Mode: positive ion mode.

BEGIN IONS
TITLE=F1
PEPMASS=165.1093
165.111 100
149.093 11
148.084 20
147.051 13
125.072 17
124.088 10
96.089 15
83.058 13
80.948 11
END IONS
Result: Ion formula probably C6H14N4Na+. This scan alone may not settle the call. RT = 9.9 min

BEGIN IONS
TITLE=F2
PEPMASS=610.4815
610.486 42 precursor
594.478 15
593.465 21 C32H65O9+ (NH3 lost)
410.832 12
373.081 9
372.100 18
312.310 11
312.289 18 C19H38NO2+
311.297 100 C20H39O2+
208.913 10
152.031 13
133.084 10
128.030 10
80.953 15
END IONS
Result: Ion formula probably C32H68NO9+. This ion alone may not settle the call. Estimated probability 0.83. RT = 8.2 min

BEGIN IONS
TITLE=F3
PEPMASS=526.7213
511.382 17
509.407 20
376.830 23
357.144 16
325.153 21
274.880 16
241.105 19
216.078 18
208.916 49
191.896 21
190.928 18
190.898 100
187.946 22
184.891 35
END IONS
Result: Reads as inorganic or metal-containing ion. This scan alone may not settle the call. Estimated probability 0.65. RT = 9.5 min

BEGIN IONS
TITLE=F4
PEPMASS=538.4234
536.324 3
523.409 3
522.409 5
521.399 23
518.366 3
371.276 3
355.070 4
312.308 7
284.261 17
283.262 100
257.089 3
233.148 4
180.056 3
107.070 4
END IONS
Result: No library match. Candidate ion formulas, none certain: C30H56N3O5+ (score 0.38, explains 78%). Losses from the precursor: NH3 to 521.399. RT = 7.6 min

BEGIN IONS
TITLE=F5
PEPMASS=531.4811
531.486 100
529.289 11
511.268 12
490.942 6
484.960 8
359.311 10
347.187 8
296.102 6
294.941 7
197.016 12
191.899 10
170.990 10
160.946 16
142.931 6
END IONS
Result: Ion formula probably C32H64N2NaO2+. This ion alone may not settle the call. RT = 9.7 min

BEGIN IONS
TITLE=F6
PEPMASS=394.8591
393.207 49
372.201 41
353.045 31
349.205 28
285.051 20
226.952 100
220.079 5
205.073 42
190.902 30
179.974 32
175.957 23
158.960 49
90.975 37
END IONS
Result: Probably not a sample metabolite as such: salt cluster ion, C3H7O8Cl2Na5K+. This scan alone may not settle the call. Estimated probability 0.92. RT = 9.8 min

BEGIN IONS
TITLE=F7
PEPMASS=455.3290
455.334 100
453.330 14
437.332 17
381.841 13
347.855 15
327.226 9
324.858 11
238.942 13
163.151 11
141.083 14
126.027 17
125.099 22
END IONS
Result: Ion formula probably C24H48NaO6+. This ion alone may not settle the call. Some main peaks are unassigned, so the spectrum may be mixed. RT = 7.7 min

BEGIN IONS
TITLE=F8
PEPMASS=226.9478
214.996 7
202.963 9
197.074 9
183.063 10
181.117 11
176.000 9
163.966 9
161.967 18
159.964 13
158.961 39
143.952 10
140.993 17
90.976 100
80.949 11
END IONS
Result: Reads as inorganic or metal-containing ion. This scan alone may not settle the call. Estimated probability 0.74. RT = 10.0 min

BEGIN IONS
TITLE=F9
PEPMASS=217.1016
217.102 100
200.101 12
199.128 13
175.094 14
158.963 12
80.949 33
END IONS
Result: Reads as inorganic or metal-containing ion. This scan alone may not settle the call. Estimated probability 0.76. RT = 9.6 min

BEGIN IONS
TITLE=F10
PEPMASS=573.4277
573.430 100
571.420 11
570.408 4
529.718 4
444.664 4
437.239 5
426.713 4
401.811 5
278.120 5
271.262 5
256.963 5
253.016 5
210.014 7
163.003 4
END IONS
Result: Ion formula probably C30H62NaO8+. This ion alone may not settle the call. RT = 7.9 min

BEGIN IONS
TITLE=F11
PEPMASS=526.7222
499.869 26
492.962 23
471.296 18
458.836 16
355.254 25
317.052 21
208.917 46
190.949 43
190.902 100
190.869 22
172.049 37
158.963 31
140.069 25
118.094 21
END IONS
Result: Reads as inorganic or metal-containing ion. This scan alone may not settle the call. Estimated probability 0.68. RT = 9.0 min

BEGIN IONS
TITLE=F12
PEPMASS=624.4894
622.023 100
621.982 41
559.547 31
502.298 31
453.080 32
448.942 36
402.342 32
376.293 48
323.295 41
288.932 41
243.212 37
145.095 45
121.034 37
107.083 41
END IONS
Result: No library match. Formula: undetermined. Small ions: 145.095 C6H13N2O2+. RT = 8.9 min

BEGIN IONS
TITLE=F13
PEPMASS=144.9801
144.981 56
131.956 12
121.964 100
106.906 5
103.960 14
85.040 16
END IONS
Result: Ion formula probably C2H7ClO3P+. This scan alone may not settle the call. Some main peaks are unassigned, so the spectrum may be mixed. RT = 9.1 min

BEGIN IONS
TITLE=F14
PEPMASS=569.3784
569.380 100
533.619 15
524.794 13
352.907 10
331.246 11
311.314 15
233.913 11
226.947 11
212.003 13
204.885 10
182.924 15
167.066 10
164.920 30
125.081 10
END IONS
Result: Ion formula probably C33H54NaO6+. This ion alone may not settle the call. Some main peaks are unassigned, so the spectrum may be mixed. RT = 9.7 min

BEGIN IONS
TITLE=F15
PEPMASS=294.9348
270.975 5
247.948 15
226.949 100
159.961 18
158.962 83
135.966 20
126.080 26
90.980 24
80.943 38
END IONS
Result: Probably not a sample metabolite as such: salt cluster ion, C4H4O8Na5+. This scan alone may not settle the call. Estimated probability 0.91. RT = 9.8 min

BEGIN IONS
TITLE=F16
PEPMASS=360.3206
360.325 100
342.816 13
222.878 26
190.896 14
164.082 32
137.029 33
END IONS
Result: Ion formula probably C22H43NNaO+. This ion alone may not settle the call. RT = 8.4 min

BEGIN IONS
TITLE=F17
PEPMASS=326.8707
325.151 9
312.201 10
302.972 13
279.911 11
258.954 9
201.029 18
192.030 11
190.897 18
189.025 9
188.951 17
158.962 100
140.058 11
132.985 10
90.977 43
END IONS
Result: Reads as inorganic or metal-containing ion. This scan alone may not settle the call. Estimated probability 0.70. RT = 9.8 min

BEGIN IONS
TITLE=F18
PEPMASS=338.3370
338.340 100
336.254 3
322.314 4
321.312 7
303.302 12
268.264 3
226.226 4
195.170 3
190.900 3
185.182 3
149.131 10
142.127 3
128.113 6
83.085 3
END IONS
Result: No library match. Formula: undetermined. Losses from the precursor: NH3 to 321.312, H2O + NH3 to 303.302. Small ions: 83.085 C6H11+. RT = 8.4 min

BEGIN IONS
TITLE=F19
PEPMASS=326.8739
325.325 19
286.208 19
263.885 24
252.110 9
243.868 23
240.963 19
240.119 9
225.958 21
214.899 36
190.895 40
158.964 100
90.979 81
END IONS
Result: Reads as inorganic or metal-containing ion. This scan alone may not settle the call. Estimated probability 0.66. RT = 9.2 min

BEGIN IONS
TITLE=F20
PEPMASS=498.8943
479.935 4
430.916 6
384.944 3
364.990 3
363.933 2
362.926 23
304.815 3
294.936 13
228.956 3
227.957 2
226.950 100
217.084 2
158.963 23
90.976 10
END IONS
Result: Reads as inorganic or metal-containing ion. Estimated probability 0.80. RT = 9.9 min

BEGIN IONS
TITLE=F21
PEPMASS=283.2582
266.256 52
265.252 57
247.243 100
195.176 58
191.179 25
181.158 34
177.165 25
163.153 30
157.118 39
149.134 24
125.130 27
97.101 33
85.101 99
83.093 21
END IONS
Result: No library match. Formula: undetermined. RT = 7.7 min

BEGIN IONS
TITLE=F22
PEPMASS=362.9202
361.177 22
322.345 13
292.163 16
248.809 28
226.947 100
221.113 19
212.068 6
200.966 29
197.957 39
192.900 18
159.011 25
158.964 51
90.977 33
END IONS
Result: Reads as inorganic or metal-containing ion. This scan alone may not settle the call. Estimated probability 0.73. RT = 9.6 min

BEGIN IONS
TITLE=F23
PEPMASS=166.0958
166.100 100
149.041 11
125.088 11
124.086 33 C6H10N3+ (C2H2O lost)
123.079 13
80.958 13
END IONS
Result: Likely formula C8H11N3O ([M+H]+, ion C8H12N3O+). This scan alone may not settle the call. Estimated probability 0.79. RT = 9.3 min.
Chance of each structure for C8H11N3O [M+H]+: N-(2,5-dimethylpyrimidin-4-yl)acetamide, CC(=O)Nc1nc(C)ncc1C (in silico): 7%; CC(=O)Nc1cnc(C)nc1C (in silico): 3%; CC(=O)Nc1nc(C)cnc1C (in silico): 3%; something else: 87%

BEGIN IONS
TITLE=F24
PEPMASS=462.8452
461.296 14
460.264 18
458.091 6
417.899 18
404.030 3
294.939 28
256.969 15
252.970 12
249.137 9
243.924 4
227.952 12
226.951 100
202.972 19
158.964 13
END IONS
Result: Reads as inorganic or metal-containing ion. This scan alone may not settle the call. Estimated probability 0.75. RT = 9.9 min

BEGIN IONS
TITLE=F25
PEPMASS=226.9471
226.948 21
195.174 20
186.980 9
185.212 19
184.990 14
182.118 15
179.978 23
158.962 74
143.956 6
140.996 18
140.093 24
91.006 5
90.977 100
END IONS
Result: Reads as inorganic or metal-containing ion. This scan alone may not settle the call. Estimated probability 0.75. RT = 9.5 min

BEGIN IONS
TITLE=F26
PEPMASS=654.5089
654.516 100 precursor
652.738 9
651.466 10
637.506 7
415.950 10
376.202 8
357.212 8 C15H33O9+
313.299 15
312.296 13
311.332 11 C21H43O+
311.291 87 C20H39O2+
298.275 9 C18H36NO2+
133.089 19
89.061 11
END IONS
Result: Ion formula probably C34H72NO10+. This scan alone may not settle the call. Estimated probability 0.72. RT = 8.1 min

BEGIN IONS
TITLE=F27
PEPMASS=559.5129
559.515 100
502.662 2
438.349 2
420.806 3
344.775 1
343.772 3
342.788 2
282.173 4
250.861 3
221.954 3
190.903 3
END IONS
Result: Ion formula C34H68N2NaO2+; adduct and structure open. This ion alone may not settle the call. RT = 8.9 min

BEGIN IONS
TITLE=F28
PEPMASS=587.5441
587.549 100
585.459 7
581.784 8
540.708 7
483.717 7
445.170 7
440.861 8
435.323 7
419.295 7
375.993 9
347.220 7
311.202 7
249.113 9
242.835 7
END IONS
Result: Ion formula probably C36H72N2NaO2+. This ion alone may not settle the call. RT = 8.6 min

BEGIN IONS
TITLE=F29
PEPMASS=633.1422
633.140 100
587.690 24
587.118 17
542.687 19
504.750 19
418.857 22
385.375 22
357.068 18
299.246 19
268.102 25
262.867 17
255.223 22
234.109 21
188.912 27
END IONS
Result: Ion formula probably C27H30NaO16+. This scan alone may not settle the call. Some main peaks are unassigned, so the spectrum may be mixed. RT = 8.2 min

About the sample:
Organism or sample type: Homo sapiens
Mass spectrometer: maXis
Method: C18 reverse phase, ESI positive, maXis
Clinical group: healthy
Material: facial skin swab
Extract: ethanol-water 1:1
Data set: Shiseido skin samples
